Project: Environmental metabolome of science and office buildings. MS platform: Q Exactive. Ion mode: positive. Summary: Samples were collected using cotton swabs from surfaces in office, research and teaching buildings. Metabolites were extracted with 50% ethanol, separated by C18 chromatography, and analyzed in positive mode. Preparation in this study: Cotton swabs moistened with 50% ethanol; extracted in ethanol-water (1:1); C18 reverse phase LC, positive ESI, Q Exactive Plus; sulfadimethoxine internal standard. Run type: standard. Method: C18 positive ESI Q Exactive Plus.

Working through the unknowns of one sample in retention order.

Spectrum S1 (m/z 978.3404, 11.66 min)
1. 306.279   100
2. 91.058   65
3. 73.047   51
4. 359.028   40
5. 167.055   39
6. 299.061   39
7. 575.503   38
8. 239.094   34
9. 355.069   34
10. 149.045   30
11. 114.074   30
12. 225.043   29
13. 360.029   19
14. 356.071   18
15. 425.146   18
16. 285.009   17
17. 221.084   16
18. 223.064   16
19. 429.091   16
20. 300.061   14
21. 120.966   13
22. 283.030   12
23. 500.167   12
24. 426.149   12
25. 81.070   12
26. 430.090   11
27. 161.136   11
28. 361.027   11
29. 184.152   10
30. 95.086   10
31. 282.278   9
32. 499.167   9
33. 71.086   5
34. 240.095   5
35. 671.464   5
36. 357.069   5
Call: Low-mass fragments fit 149.045 C5H9O5+, 95.086 C7H11+, 81.070 C6H9+, 71.086 C5H11+.

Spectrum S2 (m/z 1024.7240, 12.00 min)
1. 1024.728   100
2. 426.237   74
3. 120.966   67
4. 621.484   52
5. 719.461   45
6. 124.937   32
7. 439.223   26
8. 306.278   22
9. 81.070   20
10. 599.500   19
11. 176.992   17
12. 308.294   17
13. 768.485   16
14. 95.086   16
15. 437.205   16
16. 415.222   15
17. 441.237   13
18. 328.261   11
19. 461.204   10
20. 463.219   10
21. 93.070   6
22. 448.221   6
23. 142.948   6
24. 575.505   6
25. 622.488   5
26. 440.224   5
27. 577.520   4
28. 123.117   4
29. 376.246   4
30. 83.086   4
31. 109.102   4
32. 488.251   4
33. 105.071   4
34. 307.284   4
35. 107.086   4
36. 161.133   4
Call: Low-mass fragments fit 123.117 C9H15+, 109.102 C8H13+, 95.086 C7H11+, 93.070 C7H9+, 83.086 C6H11+, 81.070 C6H9+.

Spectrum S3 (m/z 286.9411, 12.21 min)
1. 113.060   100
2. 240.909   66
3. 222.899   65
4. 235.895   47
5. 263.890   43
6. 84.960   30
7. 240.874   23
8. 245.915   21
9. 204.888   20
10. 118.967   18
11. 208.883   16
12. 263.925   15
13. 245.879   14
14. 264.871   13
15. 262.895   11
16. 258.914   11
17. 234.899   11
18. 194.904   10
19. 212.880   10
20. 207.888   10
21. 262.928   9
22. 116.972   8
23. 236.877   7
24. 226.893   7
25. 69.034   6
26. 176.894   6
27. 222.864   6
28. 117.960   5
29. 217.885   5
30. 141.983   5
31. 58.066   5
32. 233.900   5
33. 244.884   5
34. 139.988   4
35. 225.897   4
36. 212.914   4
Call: Likely inorganic or metal-containing ion.
